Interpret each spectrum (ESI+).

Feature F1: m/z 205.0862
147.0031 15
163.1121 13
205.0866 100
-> Best ion formula, uncertain: C12H13O3+. This scan alone may not settle the call. Observed at 1904 s.

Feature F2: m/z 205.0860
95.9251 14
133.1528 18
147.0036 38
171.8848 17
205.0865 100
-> Ion formula C12H13O3+; adduct and structure open. This scan alone may not settle the call. Observed at 1892 s.

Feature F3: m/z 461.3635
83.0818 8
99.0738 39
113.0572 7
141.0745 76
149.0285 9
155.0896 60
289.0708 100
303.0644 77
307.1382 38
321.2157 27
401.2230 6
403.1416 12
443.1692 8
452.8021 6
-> Best ion formula, uncertain: C29H49O4+. This scan alone may not settle the call. Much of the strong signal is not assigned to this ion. Observed at 1945 s.

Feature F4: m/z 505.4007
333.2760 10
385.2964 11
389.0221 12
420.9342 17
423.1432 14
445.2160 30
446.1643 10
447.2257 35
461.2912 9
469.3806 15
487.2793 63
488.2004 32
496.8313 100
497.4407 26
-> Best ion formula, uncertain: C30H53N2O4+. This scan alone may not settle the call. Much of the strong signal is not assigned to this ion. Observed at 1919 s.

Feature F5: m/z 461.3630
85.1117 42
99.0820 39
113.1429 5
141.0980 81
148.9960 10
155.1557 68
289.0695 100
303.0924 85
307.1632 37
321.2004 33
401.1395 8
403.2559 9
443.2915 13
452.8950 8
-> Best ion formula, uncertain: C29H49O4+. Another ion of the same compound would help confirm this. Much of the strong signal is not assigned to this ion. Observed at 1913 s.

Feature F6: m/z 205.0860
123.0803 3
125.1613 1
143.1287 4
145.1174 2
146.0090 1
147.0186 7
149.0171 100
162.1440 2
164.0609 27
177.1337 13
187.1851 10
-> Best ion formula, uncertain: C12H13O3+. This scan alone may not settle the call. Much of the strong signal is not assigned to this ion. Observed at 1871 s.

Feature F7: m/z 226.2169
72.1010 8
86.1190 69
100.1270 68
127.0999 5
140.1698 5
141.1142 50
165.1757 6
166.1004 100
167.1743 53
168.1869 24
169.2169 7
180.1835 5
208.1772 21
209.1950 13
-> Best ion formula, uncertain: C14H28NO+. This scan alone may not settle the call. Much of the strong signal is not assigned to this ion. Observed at 1904 s.

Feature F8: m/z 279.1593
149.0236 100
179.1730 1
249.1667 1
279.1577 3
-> Ion C16H23O4+, likely [M+H]+ of C16H22O4; structure open. Class: Benzene and substituted derivatives. Observed at 1885 s.
Possible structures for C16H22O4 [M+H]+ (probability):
  Dibutyl phthalate, CCCCOC(=O)c1ccccc1C(=O)OCCCC 0.25
  Diisobutyl phthalate, CC(C)COC(=O)c1ccccc1C(=O)OCC(C)C 0.04
  Octyl hydrogen phthalate, CCCCCCCCOC(=O)c1ccccc1C(=O)O 0.04
  none of these 0.67

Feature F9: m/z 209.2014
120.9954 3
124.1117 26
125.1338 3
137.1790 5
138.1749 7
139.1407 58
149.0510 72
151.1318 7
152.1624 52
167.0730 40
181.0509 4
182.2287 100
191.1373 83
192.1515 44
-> Best ion formula, uncertain: C13H25N2+. This scan alone may not settle the call. Much of the strong signal is not assigned to this ion. Observed at 1899 s.

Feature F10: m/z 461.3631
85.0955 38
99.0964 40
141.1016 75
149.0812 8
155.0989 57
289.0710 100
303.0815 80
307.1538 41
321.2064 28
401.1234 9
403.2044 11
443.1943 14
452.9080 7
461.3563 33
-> Best ion formula, uncertain: C29H49O4+. Another ion of the same compound would help confirm this. Much of the strong signal is not assigned to this ion. Observed at 1891 s.

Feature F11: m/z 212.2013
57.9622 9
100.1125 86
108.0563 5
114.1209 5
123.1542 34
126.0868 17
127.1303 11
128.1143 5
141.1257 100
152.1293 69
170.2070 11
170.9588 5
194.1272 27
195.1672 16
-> Best ion formula, uncertain: C13H26NO+. Much of the strong signal is not assigned to this ion. Observed at 1916 s.

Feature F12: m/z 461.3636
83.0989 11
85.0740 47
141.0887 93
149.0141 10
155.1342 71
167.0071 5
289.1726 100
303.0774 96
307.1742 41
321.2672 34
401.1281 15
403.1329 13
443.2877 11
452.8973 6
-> Best ion formula, uncertain: C29H49O4+. Another ion of the same compound would help confirm this. Much of the strong signal is not assigned to this ion. Observed at 1923 s.

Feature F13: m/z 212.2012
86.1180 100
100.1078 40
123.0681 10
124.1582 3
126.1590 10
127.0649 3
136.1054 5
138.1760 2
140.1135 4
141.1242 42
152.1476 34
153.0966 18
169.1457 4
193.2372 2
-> Best ion formula, uncertain: C13H26NO+. This scan alone may not settle the call. Much of the strong signal is not assigned to this ion. Observed at 1905 s.

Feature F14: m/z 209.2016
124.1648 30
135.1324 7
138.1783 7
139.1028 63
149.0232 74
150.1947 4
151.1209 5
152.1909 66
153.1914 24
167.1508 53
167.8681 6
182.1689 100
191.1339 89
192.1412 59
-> Best ion formula, uncertain: C13H25N2+. This scan alone may not settle the call. Much of the strong signal is not assigned to this ion. Observed at 1943 s.

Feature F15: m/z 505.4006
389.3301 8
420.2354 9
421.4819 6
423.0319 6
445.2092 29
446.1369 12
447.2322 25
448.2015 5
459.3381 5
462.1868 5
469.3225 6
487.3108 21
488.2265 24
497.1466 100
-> Best ion formula, uncertain: C30H53N2O4+. This scan alone may not settle the call. Much of the strong signal is not assigned to this ion. Observed at 1908 s.

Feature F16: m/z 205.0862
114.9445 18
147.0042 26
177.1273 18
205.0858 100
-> Best ion formula, uncertain: C12H13O3+. This scan alone may not settle the call. Observed at 1882 s.

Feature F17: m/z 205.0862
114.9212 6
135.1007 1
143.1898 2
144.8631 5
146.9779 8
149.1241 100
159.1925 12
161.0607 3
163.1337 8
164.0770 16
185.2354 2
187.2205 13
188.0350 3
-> Best ion formula, uncertain: C12H13O3+. This scan alone may not settle the call. Much of the strong signal is not assigned to this ion. Observed at 1926 s.

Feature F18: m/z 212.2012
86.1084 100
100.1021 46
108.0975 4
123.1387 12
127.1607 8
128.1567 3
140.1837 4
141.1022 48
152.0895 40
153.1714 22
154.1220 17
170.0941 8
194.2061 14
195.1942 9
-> Best ion formula, uncertain: C13H26NO+. Observed at 1883 s.

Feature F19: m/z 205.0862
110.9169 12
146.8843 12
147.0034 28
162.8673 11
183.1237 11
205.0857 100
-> Best ion formula, uncertain: C12H13O3+. This scan alone may not settle the call. Observed at 1925 s.

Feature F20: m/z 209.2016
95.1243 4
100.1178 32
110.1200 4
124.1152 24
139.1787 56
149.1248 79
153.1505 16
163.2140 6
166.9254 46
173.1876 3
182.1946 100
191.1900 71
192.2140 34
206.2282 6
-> Best ion formula, uncertain: C13H25N2+. This scan alone may not settle the call. Observed at 1921 s.

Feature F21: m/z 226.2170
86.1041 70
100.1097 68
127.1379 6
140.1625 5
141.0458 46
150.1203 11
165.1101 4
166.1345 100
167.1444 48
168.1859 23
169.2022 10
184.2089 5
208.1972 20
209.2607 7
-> Best ion formula, uncertain: C14H28NO+. Observed at 1915 s.

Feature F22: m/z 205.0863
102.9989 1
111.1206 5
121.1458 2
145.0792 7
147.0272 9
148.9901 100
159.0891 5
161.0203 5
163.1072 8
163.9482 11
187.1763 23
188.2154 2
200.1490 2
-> Best ion formula, uncertain: C12H13O3+. This scan alone may not settle the call. Much of the strong signal is not assigned to this ion. Observed at 1915 s.

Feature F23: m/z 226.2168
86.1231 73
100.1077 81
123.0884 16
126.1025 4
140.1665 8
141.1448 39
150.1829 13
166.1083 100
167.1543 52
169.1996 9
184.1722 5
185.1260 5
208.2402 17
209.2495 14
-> Best ion formula, uncertain: C14H28NO+. This scan alone may not settle the call. Much of the strong signal is not assigned to this ion. Observed at 1882 s.

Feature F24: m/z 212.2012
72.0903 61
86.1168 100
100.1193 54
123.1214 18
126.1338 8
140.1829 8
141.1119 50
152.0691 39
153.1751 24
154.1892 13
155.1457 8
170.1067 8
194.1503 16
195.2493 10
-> Best ion formula, uncertain: C13H26NO+. Much of the strong signal is not assigned to this ion. Observed at 1927 s.

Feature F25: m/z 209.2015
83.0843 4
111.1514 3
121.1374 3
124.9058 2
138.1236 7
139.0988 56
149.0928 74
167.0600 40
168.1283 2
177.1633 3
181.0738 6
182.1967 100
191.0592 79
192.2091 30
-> Best ion formula, uncertain: C13H25N2+. This scan alone may not settle the call. Observed at 1910 s.

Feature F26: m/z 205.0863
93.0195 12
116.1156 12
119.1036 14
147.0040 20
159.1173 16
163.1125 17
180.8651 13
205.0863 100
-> Best ion formula, uncertain: C12H13O3+. This scan alone may not settle the call. Observed at 1914 s.

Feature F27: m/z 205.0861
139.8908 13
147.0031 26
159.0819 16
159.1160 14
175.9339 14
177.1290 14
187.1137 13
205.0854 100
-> Best ion formula, uncertain: C12H13O3+. This scan alone may not settle the call. Observed at 1936 s.

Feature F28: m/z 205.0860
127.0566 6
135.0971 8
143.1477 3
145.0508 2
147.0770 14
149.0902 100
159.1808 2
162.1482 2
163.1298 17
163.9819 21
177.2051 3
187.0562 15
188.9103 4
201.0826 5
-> Best ion formula, uncertain: C12H13O3+. This scan alone may not settle the call. Much of the strong signal is not assigned to this ion. Observed at 1893 s.

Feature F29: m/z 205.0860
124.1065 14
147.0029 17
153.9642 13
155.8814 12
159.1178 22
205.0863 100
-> Best ion formula, uncertain: C12H13O3+. This scan alone may not settle the call. Observed at 1870 s.

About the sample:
Mass spectrometer: LTQ Velos ETD
Method: LC-MS/MS lipidomics, positive mode
Run type: blank
Dataset: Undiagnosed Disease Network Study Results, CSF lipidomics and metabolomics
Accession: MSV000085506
